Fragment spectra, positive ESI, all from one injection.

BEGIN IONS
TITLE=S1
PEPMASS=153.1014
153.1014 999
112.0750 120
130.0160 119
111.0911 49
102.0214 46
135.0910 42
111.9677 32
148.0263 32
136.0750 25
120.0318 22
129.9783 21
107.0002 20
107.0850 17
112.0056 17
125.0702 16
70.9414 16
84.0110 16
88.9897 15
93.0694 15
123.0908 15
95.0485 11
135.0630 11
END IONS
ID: Tentative composition C8H13N2O+. Retention time: 153 s.

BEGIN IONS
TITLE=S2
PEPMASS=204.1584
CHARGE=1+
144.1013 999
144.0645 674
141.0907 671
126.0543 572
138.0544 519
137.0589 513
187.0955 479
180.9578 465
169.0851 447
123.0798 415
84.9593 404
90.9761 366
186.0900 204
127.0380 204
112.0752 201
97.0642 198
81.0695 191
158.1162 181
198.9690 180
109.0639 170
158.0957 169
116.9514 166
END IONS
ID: Tentative composition C10H22NO3+. Retention time: 156 s.

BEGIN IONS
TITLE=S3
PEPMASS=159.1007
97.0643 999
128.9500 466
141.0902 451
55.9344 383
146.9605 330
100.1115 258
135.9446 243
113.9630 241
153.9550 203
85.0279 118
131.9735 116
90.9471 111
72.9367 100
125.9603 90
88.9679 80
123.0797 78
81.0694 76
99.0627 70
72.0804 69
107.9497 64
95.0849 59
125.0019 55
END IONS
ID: Composition C8H15O3+; not identified further. Much of the strong signal is not assigned to this ion. Retention time: 158 s.

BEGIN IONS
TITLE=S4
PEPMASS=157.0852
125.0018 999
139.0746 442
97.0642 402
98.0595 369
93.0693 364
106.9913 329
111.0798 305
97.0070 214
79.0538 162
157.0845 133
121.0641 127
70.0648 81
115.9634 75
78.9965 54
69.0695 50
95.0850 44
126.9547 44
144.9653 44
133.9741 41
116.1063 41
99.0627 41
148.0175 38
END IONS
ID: Tentative composition C8H13O3+. Retention time: 159 s.

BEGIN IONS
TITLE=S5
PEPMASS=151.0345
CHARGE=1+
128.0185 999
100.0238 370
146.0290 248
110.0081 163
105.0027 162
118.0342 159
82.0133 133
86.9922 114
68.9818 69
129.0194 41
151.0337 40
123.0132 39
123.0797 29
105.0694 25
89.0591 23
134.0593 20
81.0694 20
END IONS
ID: Likely magnesium adduct ion: MgC5H7N2O2+. Retention time: 164 s.

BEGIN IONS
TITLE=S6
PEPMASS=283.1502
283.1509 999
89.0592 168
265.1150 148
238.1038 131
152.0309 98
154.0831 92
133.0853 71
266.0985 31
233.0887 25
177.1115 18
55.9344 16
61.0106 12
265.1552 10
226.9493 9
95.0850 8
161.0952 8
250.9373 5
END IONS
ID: Small ions: 133.0853 C6H13O3+, 89.0592 C4H9O2+. Possible markers: 133.0853 (polyethylene glycol unit), 89.0592 (polyethylene glycol unit). Retention time: 166 s.

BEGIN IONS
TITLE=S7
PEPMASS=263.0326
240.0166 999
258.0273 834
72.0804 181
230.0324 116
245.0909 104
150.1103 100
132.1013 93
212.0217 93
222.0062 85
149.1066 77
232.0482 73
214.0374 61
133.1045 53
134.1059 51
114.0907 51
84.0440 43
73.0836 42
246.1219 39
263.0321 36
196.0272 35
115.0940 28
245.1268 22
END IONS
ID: Small ions: 72.0804 C4H10N+. Retention time: 166 s.

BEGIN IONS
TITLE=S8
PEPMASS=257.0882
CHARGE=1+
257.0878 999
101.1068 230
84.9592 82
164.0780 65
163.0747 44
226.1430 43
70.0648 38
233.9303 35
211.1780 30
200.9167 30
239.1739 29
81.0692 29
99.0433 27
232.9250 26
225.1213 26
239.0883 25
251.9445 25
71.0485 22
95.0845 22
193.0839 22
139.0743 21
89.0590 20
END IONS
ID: Composition C12H14N2NaO3+; not identified further. This ion alone may not settle the call. Retention time: 169 s.

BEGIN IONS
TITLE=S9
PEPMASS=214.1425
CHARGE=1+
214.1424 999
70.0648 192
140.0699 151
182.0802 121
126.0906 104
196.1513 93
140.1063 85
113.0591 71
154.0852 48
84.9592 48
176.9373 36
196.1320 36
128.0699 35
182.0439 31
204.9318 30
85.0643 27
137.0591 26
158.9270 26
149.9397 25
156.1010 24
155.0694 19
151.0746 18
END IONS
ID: C11H20NO3+; most likely C11H19NO3 as [M+H]+. No structure assigned. Retention time: 170 s.
Annotated peaks: 214.1424 precursor | 196.1320 C11H18NO2+ (loss of H2O) | 156.1010 C8H14NO2+ (loss of C3H6O) | 155.0694 C8H11O3+ (loss of C3H9N) | 154.0852 C8H12NO2+ (loss of C3H8O) | 151.0746 C9H11O2+ (loss of C2H9NO) | 140.1063 C8H14NO+ (loss of C3H6O2) | 140.0699 C7H10NO2+ (loss of C4H10O) | 137.0591 C8H9O2+ (loss of C3H11NO) | 128.0699 C6H10NO2+ (loss of C5H10O) | 126.0906 C7H12NO+ (loss of C4H8O2) | 113.0591 C6H9O2+ | 85.0643 C5H9O+ | 70.0648 C4H8N+

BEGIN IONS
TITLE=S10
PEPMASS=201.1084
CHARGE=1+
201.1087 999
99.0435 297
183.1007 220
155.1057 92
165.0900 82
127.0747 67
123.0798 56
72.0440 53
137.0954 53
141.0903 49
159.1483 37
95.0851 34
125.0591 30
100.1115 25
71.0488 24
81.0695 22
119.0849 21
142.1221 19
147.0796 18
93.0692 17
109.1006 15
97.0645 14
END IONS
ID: Tentative composition C8H18NaO4+. This ion alone may not settle the call. Retention time: 174 s.

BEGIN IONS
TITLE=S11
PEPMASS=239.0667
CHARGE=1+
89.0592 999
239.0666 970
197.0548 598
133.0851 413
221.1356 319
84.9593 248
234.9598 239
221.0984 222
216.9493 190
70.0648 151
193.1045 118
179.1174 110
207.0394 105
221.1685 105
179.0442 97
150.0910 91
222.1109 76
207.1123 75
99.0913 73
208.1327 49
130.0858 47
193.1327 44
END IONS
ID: Small ions: 133.0851 C6H13O3+, 89.0592 C4H9O2+, 70.0648 C4H8N+. Possible markers: 133.0851 (polyethylene glycol unit), 89.0592 (polyethylene glycol unit), 70.0648 (proline immonium). Retention time: 175 s.

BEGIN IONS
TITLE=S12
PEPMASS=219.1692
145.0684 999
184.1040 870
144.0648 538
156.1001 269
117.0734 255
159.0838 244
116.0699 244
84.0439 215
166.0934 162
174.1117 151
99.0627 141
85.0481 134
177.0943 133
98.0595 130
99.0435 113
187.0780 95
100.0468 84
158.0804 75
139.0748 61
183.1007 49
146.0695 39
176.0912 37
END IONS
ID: Tentative composition C10H23N2O3+. This ion alone may not settle the call. Much of the strong signal is not assigned to this ion. Retention time: 176 s.

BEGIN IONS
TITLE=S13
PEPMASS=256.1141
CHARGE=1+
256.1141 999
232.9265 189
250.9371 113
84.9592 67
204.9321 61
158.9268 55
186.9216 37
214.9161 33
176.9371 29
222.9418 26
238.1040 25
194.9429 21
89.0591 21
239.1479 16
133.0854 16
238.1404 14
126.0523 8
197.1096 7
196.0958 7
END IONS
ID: Composition C10H19NNaO5+; not identified further. This ion alone may not settle the call. Retention time: 180 s.

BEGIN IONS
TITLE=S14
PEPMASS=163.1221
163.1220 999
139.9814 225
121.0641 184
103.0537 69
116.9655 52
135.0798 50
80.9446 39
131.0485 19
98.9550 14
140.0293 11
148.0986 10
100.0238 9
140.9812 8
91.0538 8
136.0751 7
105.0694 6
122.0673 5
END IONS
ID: Tentative composition C10H15N2+. This ion alone may not settle the call. Retention time: 182 s.

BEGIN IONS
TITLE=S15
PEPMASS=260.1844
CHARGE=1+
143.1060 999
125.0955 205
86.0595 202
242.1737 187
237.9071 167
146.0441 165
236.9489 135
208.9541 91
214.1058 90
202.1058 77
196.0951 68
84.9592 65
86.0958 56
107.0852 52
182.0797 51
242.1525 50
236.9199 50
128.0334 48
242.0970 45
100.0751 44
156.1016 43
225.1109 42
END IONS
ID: Tentative composition C13H26NO4+. Retention time: 184 s.
Annotated peaks: 242.1737 C13H24NO3+ (loss of H2O) | 202.1058 C9H16NO4+ (loss of C4H10) | 156.1016 C8H14NO2+ | 146.0441 C5H8NO4+ | 143.1060 C8H15O2+ | 128.0334 C5H6NO3+ | 125.0955 C8H13O+ | 107.0852 C8H11+ | 100.0751 C5H10NO+ | 86.0958 C5H12N+ | 86.0595 C4H8NO+

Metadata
Source given for the study: environmental samples
Sample: extract: PPL solid-phase extraction; method: laboratory 30; material: algae extract
Data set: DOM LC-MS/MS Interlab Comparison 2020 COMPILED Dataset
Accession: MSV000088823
